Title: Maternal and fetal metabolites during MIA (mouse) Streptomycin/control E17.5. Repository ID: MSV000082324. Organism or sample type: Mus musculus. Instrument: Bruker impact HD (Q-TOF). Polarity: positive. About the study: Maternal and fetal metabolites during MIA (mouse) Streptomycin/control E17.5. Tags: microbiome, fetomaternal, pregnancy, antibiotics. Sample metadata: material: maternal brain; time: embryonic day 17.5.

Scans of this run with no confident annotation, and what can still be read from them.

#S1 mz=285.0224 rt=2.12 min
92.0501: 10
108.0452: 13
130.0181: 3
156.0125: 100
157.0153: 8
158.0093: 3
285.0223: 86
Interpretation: [M+H]+ of C10H9ClN4O2S; best candidate, uncertain: Sulfachloropyridazine, Nc1ccc(S(=O)(=O)Nc2ccc(Cl)nn2)cc1. Class: Benzene and substituted derivatives.
Candidates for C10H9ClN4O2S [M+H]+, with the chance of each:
  Sulfachloropyridazine, Nc1ccc(S(=O)(=O)Nc2ccc(Cl)nn2)cc1: 0.61
  Sulfaclozine, Nc1ccc(S(=O)(=O)Nc2cncc(Cl)n2)cc1: 0.04
  other: 0.35

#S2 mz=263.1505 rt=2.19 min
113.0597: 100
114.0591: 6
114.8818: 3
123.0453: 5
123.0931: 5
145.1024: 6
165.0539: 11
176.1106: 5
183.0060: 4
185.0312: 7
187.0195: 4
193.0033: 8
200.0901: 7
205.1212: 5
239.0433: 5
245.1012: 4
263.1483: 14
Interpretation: Tentative composition C12H23O6+. A better scan would help confirm this.

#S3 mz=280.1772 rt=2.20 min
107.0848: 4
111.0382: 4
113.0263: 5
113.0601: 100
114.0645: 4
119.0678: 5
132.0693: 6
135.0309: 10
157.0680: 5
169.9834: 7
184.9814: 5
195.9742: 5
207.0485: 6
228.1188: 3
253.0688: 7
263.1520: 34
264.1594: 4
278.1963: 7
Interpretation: Losses from the precursor: NH3 to 263.1520. Ranked ion formulas (unconfirmed): C12H26NO6+, score 0.30.
